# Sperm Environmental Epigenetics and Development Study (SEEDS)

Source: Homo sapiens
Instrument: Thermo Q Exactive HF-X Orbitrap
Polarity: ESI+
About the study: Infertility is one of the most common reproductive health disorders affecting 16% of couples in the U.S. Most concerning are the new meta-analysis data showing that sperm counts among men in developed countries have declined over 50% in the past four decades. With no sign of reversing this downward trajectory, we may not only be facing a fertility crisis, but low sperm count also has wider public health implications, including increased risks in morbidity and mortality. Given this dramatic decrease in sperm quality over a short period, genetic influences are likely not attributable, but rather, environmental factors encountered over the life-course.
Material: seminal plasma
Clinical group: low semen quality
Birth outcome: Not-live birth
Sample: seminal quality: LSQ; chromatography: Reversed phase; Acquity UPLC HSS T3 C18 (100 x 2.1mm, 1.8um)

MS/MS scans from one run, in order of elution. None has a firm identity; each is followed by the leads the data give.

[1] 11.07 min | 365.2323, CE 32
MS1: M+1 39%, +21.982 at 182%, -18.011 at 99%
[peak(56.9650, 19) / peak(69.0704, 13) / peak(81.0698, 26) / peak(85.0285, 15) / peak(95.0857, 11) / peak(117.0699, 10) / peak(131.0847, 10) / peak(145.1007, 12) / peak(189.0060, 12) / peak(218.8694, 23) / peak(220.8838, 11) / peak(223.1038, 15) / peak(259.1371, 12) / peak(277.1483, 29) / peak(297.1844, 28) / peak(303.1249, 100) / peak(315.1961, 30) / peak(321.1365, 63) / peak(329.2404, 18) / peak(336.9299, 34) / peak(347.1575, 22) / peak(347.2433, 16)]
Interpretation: Best ion formula, uncertain: C21H33O5+.

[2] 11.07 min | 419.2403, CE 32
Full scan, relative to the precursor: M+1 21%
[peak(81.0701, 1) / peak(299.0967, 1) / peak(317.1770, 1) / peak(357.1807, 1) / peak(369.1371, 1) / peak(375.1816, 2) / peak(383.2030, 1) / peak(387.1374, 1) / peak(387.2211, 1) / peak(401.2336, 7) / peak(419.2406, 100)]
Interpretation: The ion is C22H36NaO6+. A better scan would help confirm this.

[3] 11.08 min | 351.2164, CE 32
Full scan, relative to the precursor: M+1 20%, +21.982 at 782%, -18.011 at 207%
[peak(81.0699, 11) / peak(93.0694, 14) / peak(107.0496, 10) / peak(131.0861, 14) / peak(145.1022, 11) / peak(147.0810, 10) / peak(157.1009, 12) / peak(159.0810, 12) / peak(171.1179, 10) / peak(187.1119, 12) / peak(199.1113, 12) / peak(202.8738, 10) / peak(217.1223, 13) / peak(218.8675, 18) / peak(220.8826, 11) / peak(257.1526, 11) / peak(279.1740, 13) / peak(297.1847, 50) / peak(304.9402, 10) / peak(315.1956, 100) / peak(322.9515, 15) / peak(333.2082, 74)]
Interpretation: Precursor loses 2 H2O to 315.1956, 3 H2O to 297.1847. By mass alone: 157.1009 C12H13+, 131.0861 C10H11+, 107.0496 C7H7O+, 93.0694 C7H9+, 81.0699 C6H9+. No formula scored well. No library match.
